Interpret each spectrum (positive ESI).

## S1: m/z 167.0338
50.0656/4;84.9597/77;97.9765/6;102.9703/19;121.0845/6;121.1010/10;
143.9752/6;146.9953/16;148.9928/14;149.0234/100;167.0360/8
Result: C8H7O4+; most likely C8H6O4 as [M+H]+. No structure assigned. Observed at 549 s.

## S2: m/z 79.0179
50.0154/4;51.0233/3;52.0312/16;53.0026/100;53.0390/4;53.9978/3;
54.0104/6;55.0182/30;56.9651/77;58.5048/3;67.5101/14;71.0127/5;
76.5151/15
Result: Ion formula C5H3O+; adduct and structure open. Another ion of the same compound would help confirm this. Observed at 549 s.

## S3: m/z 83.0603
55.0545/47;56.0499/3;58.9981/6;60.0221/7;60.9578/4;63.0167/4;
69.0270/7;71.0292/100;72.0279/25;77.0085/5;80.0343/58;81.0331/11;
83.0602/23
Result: C4H7N2+; most likely C4H6N2 as [M+H]+. No structure assigned. Some main peaks are unassigned, so the spectrum may be mixed. Observed at 550 s.

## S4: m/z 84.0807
54.5624/23;56.0497/100 = C3H6N+ (loss of C2H4);69.5254/34;84.0808/66 = precursor
Result: C5H10N+; most likely C5H9N as [M+H]+. No structure assigned. A better scan would help confirm this. Confidence 0.90. Observed at 551 s.
Chance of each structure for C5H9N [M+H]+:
  Pentanenitrile, CCCCC#N: 0.29
  2-Methylbutyronitrile, CCC(C)C#N: 0.05
  1-methyl-1-azaspiro[2.2]pentane, CN1CC12CC2: 0.03
  other: 0.63

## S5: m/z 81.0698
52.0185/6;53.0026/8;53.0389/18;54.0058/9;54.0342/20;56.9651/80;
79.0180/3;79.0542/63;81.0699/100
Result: Ion formula C6H9+; adduct and structure open. Another ion of the same compound would help confirm this. Observed at 552 s.

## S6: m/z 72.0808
53.0389/2;55.0546/63 = C4H7+ (loss of NH3);56.0498/2;57.0576/22;72.0808/100 = precursor
Result: C4H10N+; most likely C4H9N as [M+H]+. No structure assigned. Confidence 0.92. Observed at 553 s.
Chance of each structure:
  Pyrrolidine, C1CCNC1 as [M+H]+: 0.38
  1-amino-2-methylpropan-2-ol, CC(C)(O)CN as [M+H-H2O]+: 0.05
  other: 0.57

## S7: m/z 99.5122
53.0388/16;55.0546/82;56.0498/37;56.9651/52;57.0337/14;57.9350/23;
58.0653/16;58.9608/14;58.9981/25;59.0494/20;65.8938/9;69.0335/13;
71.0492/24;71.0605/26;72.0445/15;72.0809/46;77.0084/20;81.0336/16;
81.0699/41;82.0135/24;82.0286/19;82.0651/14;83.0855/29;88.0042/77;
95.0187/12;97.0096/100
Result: Not annotated. Observed at 555 s.

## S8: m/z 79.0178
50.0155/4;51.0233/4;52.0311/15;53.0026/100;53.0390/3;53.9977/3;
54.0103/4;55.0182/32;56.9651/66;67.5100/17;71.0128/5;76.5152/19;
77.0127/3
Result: Ion formula C5H3O+; adduct and structure open. Another ion of the same compound would help confirm this. Observed at 556 s.

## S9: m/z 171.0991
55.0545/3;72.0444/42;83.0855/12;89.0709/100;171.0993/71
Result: Unassigned. Observed at 556 s.

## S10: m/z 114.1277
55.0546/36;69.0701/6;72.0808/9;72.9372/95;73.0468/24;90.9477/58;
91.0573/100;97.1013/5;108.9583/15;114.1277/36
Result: Ion formula C7H16N+; adduct and structure open. Some main peaks are unassigned, so the spectrum may be mixed. Observed at 557 s.

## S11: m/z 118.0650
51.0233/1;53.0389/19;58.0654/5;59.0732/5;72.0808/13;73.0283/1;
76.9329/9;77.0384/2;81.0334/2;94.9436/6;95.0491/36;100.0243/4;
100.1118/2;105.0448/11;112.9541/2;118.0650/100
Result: Ion formula C8H8N+; adduct and structure open. Observed at 558 s.

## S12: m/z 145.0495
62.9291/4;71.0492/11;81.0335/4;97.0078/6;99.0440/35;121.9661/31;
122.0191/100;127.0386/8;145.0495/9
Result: Ion formula C6H9O4+; adduct and structure open. Some main peaks are unassigned, so the spectrum may be mixed. Observed at 558 s.

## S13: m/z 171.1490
55.0545/2 = C4H7+;72.0444/23 = C3H6NO+ (loss of C6H13N);83.0856/6 = C6H11+ (loss of C3H8N2O);89.0709/54 = C3H9N2O+ (loss of C6H10);148.0188/2;171.1492/100 = precursor
Result: C9H19N2O+; most likely C9H18N2O as [M+H]+. No structure assigned. Confidence 0.90. Observed at 558 s.
Chance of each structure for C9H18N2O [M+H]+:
  3-Cyclohexyl-1,1-dimethylurea, CN(C)C(=O)NC1CCCCC1: 0.28
  other: 0.72

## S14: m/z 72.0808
53.0389/2;55.0546/62 = C4H7+ (loss of NH3);57.0576/21;72.0808/100 = precursor
Result: C4H10N+; most likely C4H9N as [M+H]+. No structure assigned. Confidence 0.92. Observed at 559 s.
Chance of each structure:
  Pyrrolidine, C1CCNC1 as [M+H]+: 0.38
  1-amino-2-methylpropan-2-ol, CC(C)(O)CN as [M+H-H2O]+: 0.05
  other: 0.57

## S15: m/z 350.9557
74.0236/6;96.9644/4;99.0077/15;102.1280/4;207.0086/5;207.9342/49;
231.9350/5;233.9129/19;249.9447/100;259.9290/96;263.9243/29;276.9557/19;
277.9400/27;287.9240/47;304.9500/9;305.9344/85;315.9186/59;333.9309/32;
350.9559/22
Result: Reads as inorganic or metal-containing ion. Confidence 0.80. Observed at 560 s.

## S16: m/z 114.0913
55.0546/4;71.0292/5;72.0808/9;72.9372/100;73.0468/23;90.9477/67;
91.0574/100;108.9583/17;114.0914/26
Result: Ion formula C6H12NO+; adduct and structure open. A better scan would help confirm this. Some main peaks are unassigned, so the spectrum may be mixed. Observed at 562 s.

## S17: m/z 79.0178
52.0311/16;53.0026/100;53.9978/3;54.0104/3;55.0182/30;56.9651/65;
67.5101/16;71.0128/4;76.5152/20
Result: Ion formula C5H3O+; adduct and structure open. May be an in-source fragment. Observed at 563 s.

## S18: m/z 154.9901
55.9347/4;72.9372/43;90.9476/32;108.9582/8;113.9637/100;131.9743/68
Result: Reads as inorganic or metal-containing ion. Confidence 0.80. Observed at 565 s.

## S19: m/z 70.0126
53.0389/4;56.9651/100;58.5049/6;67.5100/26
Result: Reads as inorganic or metal-containing ion. A better scan would help confirm this. Confidence 0.78. Observed at 567 s.

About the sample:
Organism or sample type: Homo sapiens
Preparation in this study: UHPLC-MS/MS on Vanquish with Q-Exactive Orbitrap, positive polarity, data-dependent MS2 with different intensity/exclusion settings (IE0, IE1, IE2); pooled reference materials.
This injection: material: serum (reference material SRM 971); method: LC-MS/MS positive, data-dependent MS2 setting IE0
Data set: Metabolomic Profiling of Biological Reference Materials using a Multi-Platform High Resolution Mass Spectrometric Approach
Tags: Metabolomics, Biofluid
